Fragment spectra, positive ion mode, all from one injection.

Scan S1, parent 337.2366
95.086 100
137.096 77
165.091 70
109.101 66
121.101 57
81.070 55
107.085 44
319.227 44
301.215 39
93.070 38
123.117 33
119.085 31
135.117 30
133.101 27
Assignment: Losses from the precursor: H2O to 319.227, 2 H2O to 301.215. Fragments with one fitting formula: 135.117 C10H15+, 123.117 C9H15+, 119.085 C9H11+, 109.101 C8H13+, 107.085 C8H11+, 95.086 C7H11+, 93.070 C7H9+, 81.070 C6H9+. No confident formula. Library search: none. RT = 3.3 min

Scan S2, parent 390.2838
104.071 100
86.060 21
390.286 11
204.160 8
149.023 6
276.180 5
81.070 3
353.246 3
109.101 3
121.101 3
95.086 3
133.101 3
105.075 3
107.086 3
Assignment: Formula candidates: C20H40NO6+ (score 0.66, explains 89%). Under C20H40NO6+: peaks explained: 276.180 C13H26NO5+, 204.160 C10H22NO3+, 149.023 C8H5O3+. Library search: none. RT = 3.3 min

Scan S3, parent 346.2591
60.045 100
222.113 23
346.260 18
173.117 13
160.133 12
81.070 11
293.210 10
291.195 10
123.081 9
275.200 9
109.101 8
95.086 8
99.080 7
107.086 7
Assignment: Fragments with one fitting formula: 160.133 C8H18NO2+, 123.081 C8H11O+, 109.101 C8H13+, 107.086 C8H11+, 95.086 C7H11+, 81.070 C6H9+, 60.045 C2H6NO+. Formula candidates: C18H36NO5+ (score 0.46, explains 84%). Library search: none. RT = 3.2 min

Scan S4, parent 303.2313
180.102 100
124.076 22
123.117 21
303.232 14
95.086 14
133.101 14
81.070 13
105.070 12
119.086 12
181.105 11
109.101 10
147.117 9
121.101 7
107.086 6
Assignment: Composition C20H31O2+; not identified further. Another ion of the same compound would help confirm this. Much of the strong signal is not assigned to this ion. RT = 3.1 min

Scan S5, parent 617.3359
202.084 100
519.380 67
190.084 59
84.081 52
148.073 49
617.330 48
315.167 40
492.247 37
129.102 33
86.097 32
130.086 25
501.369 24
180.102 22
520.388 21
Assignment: Fragments with one fitting formula: 130.086 C6H12NO2+, 86.097 C5H12N+, 84.081 C5H10N+. No confident formula. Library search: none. RT = 3.3 min

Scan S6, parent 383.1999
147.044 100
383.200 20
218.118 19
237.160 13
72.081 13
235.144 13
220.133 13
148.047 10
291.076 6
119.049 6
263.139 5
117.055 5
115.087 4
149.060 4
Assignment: Formula candidates: C19H31N2O4S+ (score 0.57, explains 93%). The first would be C19H30N2O4S as [M+H]+. Under C19H31N2O4S+: assigned ions: 263.139 C14H19N2O3+, 237.160 C13H21N2O2+, 235.144 C13H19N2O2+, 220.133 C13H18NO2+, 218.118 C13H16NO2+, 147.044 C9H7O2+, 119.049 C8H7O+, 117.055 C5H9O3+, 72.081 C4H10N+. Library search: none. RT = 3.1 min

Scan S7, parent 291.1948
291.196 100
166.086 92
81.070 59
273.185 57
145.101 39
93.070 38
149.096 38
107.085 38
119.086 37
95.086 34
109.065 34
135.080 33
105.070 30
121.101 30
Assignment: Losses from the precursor: H2O to 273.185. Fragments with one fitting formula: 149.096 C10H13O+, 145.101 C11H13+, 119.086 C9H11+, 107.085 C8H11+, 105.070 C8H9+, 95.086 C7H11+, 93.070 C7H9+, 81.070 C6H9+. No confident formula. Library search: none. RT = 3.2 min

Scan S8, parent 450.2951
450.296 100 precursor
110.071 64 C5H8N3+
87.044 62 C4H7O2+
156.077 32 C6H10N3O2+
404.291 22 C23H38N3O3+ (loss of CH2O2)
81.070 11 C6H9+
95.060 10 C5H7N2+
99.081 9 C6H11O+
95.086 8 C7H11+
112.087 7 C5H10N3+
136.062 6
405.296 6
107.086 6 C8H11+
84.081 6 C5H10N+
Assignment: Best ion formula, uncertain: C24H40N3O5+. RT = 3.3 min

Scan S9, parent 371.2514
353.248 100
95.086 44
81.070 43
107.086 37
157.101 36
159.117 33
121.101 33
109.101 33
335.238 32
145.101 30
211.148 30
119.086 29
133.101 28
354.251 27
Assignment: Fragments with one fitting formula: 159.117 C12H15+, 157.101 C12H13+, 145.101 C11H13+, 119.086 C9H11+, 109.101 C8H13+, 107.086 C8H11+, 95.086 C7H11+, 81.070 C6H9+. No confident formula. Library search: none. RT = 3.1 min

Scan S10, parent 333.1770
257.165 100 C16H21N2O+ (loss of H5NaO3)
333.179 47 precursor
301.154 26 C15H22N2NaO3+ (loss of CH4O)
258.168 19
302.160 15 C15H23N2NaO3+•
245.129 9 C14H17N2O2+ (loss of C2H9NaO2)
260.151 7
243.149 6 C15H19N2O+ (loss of CH7NaO3)
120.081 6 C8H10N+
315.194 6
81.071 5
162.091 5 C10H12NO+
95.087 5
228.126 5
Assignment: Best ion formula, uncertain: C16H26N2NaO4+. The call may need more than this one scan. RT = 3.3 min

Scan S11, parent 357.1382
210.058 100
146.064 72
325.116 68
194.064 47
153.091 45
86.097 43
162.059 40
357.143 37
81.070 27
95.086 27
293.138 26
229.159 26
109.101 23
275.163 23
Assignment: Fragments with one fitting formula: 109.101 C8H13+, 95.086 C7H11+, 86.097 C5H12N+, 81.070 C6H9+. No confident formula. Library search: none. RT = 3.0 min

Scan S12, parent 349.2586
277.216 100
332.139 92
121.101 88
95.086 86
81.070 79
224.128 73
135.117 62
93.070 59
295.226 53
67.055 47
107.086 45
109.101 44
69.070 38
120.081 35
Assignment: Losses from the precursor: 3 H2O to 295.226. Fragments with one fitting formula: 135.117 C10H15+, 120.081 C8H10N+, 109.101 C8H13+, 107.086 C8H11+, 95.086 C7H11+, 93.070 C7H9+, 81.070 C6H9+, 69.070 C5H9+, 67.055 C5H7+. No confident formula. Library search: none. RT = 3.1 min

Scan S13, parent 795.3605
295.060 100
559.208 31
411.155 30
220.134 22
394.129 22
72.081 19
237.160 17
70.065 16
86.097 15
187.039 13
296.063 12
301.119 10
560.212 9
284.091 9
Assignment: Fragments with one fitting formula: 86.097 C5H12N+, 72.081 C4H10N+, 70.065 C4H8N+. No confident formula. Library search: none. RT = 3.1 min

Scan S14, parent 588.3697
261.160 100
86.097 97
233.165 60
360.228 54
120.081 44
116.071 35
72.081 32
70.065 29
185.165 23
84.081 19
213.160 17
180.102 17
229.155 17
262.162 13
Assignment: Fragments with one fitting formula: 120.081 C8H10N+, 116.071 C5H10NO2+, 86.097 C5H12N+, 84.081 C5H10N+, 72.081 C4H10N+, 70.065 C4H8N+. No confident formula. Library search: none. RT = 3.1 min

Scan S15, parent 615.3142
202.084 100 C10H13NNaO2+
615.315 68 precursor
366.154 36
190.084 34 C9H13NNaO2+
148.073 29 C7H11NNaO+
313.152 27
490.231 27
325.152 25
365.147 19
491.238 18 C28H36NaO6+
315.167 17
492.246 13 C26H35N3NaO5+
367.160 12
146.058 12 C7H9NNaO+
Assignment: Tentatively Urobilinogen, CCC1=C(C)C(Cc2[nH]c(Cc3[nH]c(CC4NC(=O)C(C)=C4CC)c(C)c3CCC(=O)O)c(CCC(=O)O)c2C)NC1=O (C33H44N4O6, [M+Na]+). Class: Tetrapyrroles and derivatives. RT = 3.2 min.
Chance of each structure for C33H44N4O6 [M+Na]+: Urobilinogen, CCC1=C(C)C(Cc2[nH]c(Cc3[nH]c(CC4NC(=O)C(C)=C4CC)c(C)c3CCC(=O)O)c(CCC(=O)O)c2C)NC1=O: 0.64; CCC1=C(C)C(Cc2[nH]c(Cc3[nH]c(CC4NC(=O)C(CC)=C4C)c(C)c3CCC(=O)O)c(CCC(=O)O)c2C)NC1=O: 0.04; none of these: 0.32

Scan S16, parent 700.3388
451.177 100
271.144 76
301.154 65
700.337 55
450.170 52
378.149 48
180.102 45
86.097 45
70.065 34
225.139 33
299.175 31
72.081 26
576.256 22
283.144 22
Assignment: Fragments with one fitting formula: 86.097 C5H12N+, 72.081 C4H10N+, 70.065 C4H8N+. No confident formula. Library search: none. RT = 3.2 min

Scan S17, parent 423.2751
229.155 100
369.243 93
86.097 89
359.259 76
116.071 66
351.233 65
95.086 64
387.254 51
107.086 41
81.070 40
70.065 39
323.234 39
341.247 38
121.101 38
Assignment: Losses from the precursor: 2 H2O to 387.254, 3 H2O to 369.243, CH2O2 + H2O to 359.259. Fragments with one fitting formula: 116.071 C5H10NO2+, 107.086 C8H11+, 95.086 C7H11+, 86.097 C5H12N+, 81.070 C6H9+, 70.065 C4H8N+. No confident formula. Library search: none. RT = 3.1 min

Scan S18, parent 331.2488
295.096 100
277.086 86
107.049 82 C7H7O+
149.060 50 C9H9O2+
133.065 41 C9H9O+
249.091 34
121.101 29
151.075 29 C9H11O2+
95.086 28 C7H11+
81.070 27 C6H9+
296.099 23
231.080 22
107.086 22 C8H11+
147.080 22 C10H11O+
Assignment: Best ion formula, uncertain: C18H35O5+. RT = 3.0 min

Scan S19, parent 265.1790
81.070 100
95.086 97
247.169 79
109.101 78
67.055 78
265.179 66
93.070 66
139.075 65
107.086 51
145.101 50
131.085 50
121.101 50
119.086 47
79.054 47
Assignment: Losses from the precursor: H2O to 247.169. Fragments with one fitting formula: 145.101 C11H13+, 131.085 C10H11+, 119.086 C9H11+, 109.101 C8H13+, 107.086 C8H11+, 95.086 C7H11+, 93.070 C7H9+, 81.070 C6H9+, 79.054 C6H7+, 67.055 C5H7+. No confident formula. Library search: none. RT = 3.2 min

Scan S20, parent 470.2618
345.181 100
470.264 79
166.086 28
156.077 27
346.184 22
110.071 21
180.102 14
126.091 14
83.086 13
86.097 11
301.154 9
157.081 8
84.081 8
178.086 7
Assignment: Fragments with one fitting formula: 86.097 C5H12N+, 84.081 C5H10N+, 83.086 C6H11+. No confident formula. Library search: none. RT = 3.0 min

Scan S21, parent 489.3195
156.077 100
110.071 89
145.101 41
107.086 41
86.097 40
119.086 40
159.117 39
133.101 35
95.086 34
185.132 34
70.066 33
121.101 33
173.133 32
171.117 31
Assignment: Fragments with one fitting formula: 173.133 C13H17+, 171.117 C13H15+, 159.117 C12H15+, 145.101 C11H13+, 119.086 C9H11+, 107.086 C8H11+, 95.086 C7H11+, 86.097 C5H12N+, 70.066 C4H8N+. No confident formula. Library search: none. RT = 3.1 min

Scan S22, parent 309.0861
263.081 100 C16H11N2O2+ (loss of CH2O2)
309.086 95 precursor
281.092 46 C16H13N2O3+ (loss of CO)
264.084 19
282.095 9
206.084 5
235.087 2
Assignment: [M+H]+ of C17H12N2O4, probably Flazin, O=C(O)c1cc2c([nH]c3ccccc32)c(-c2ccc(CO)o2)n1. RT = 3.2 min.
Chance of each structure for C17H12N2O4 [M+H]+: Flazin, O=C(O)c1cc2c([nH]c3ccccc32)c(-c2ccc(CO)o2)n1: 0.75; none of these: 0.25

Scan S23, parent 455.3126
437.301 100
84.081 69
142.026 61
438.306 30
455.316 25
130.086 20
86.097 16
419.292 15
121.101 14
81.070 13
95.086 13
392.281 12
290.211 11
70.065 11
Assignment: Losses from the precursor: H2O to 437.301, 2 H2O to 419.292. Fragments with one fitting formula: 130.086 C6H12NO2+, 95.086 C7H11+, 86.097 C5H12N+, 84.081 C5H10N+, 81.070 C6H9+, 70.065 C4H8N+. No confident formula. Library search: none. RT = 3.2 min

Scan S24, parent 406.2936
406.296 100 precursor
388.285 40 C24H38NO3+ (loss of H2O)
353.248 21 C24H33O2+ (loss of 2 H2O + NH3)
389.274 14
86.097 14 C5H12N+
179.107 13 C11H15O2+
159.117 11 C12H15+
371.258 11 C24H35O3+ (loss of H2O + NH3)
95.086 11 C7H11+
81.070 10 C6H9+
107.086 9 C8H11+
133.101 9
147.117 9 C11H15+
167.107 8 C10H15O2+
Assignment: Composition C24H40NO4+; not identified further. A better scan would help confirm this. RT = 3.3 min

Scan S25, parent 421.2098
421.211 100 precursor
295.143 21 C18H19N2O2+
296.147 6
95.086 5 C7H11+
84.081 5 C5H10N+
81.070 5 C6H9+
74.072 5
109.101 5 C8H13+
89.060 4
107.086 4 C8H11+
403.250 4
385.238 4
121.101 4
367.227 4
Assignment: C23H30N2NaO4+; most likely C23H30N2O4 as [M+Na]+. No structure assigned. Another ion of the same compound would help confirm this. RT = 3.2 min

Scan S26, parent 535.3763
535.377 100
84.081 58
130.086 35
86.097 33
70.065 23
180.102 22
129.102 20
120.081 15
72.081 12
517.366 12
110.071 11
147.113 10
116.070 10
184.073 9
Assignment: Losses from the precursor: H2O to 517.366. Formula candidates: C27H55N2O6S+ (score 0.66, explains 96%); C30H51N2O6+ (score 0.28, explains 92%). The first would be C27H54N2O6S as [M+H]+. Under C27H55N2O6S+: peaks explained: 517.366 C27H53N2O5S+, 180.102 C10H14NO2+, 147.113 C6H15N2O2+, 130.086 C6H12NO2+, 120.081 C8H10N+, 116.070 C5H10NO2+, 86.097 C5H12N+, 84.081 C5H10N+, 72.081 C4H10N+, 70.065 C4H8N+. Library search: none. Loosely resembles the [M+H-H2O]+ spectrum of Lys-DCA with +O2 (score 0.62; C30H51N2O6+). RT = 3.1 min

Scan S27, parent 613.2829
462.267 100 C22H40NO9+
337.252 48
126.022 36 C2H8NO3S+
463.270 32
480.277 31 C22H42NO10+
319.242 20
208.064 17 C7H14NO4S+
86.097 16 C5H12N+
180.102 16 C10H14NO2+
498.288 15
209.133 15
227.143 15 C16H19O+
70.065 12 C4H8N+
338.256 12
Assignment: [M+NH4]+ of C26H45NO10S2; a weak lead is 3-Sulfocholyltaurine, CC(CCC(=O)NCCS(=O)(=O)O)C1CCC2C3C(O)CC4CC(OS(=O)(=O)O)CCC4(C)C3CC(O)C12C or something close to it. Class: Steroids and steroid derivatives. RT = 3.1 min.
Chance of each structure for C26H45NO10S2 [M+NH4]+: 3-Sulfocholyltaurine, CC(CCC(=O)NCCS(=O)(=O)O)C1CCC2C3C(O)CC4CC(OS(=O)(=O)O)CCC4(C)C3CC(O)C12C: 0.28; CC(CCC(=O)NCCS(=O)(=O)O)C1CCC2C3C(OS(=O)(=O)O)CC4CC(O)CCC4(C)C3CC(O)C12C: 0.14; CC(CCC(=O)NCCS(=O)(=O)O)C1CCC2C3C(O)CC4CC(O)CCC4(C)C3CC(OS(=O)(=O)O)C12C (in silico): 0.03; none of these: 0.55

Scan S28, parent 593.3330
344.173 100 C19H24N2O4+•
343.166 40 C19H23N2O4+
345.177 20
593.334 19 precursor
468.249 11 C26H34N3O5+
469.255 8
285.159 6 C17H21N2O2+
271.144 3
Assignment: C33H45N4O6+; most likely C33H44N4O6 as [M+H]+. No structure assigned. Class: Tetrapyrroles and derivatives. RT = 3.2 min.
Chance of each structure for C33H44N4O6 [M+H]+: CCC1=C(C)C(Cc2[nH]c(C=C3N=C(CC4NC(=O)C(C)C4CC)C(C)=C3CCC(=O)O)c(CCC(=O)O)c2C)NC1=O (in silico): 0.16; none of these: 0.84

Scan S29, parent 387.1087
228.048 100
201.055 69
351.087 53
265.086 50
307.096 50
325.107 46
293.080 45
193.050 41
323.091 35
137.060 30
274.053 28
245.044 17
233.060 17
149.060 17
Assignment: Losses from the precursor: 2 H2O to 351.087. No confident formula. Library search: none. RT = 3.3 min

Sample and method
Organism: Mus musculus
Mass spectrometer: Q Exactive
Study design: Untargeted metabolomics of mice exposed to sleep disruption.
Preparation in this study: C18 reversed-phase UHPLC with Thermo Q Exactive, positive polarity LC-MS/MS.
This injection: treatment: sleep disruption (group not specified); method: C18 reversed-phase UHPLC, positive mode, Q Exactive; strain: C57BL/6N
Project: ONR MouseStudy
Accession: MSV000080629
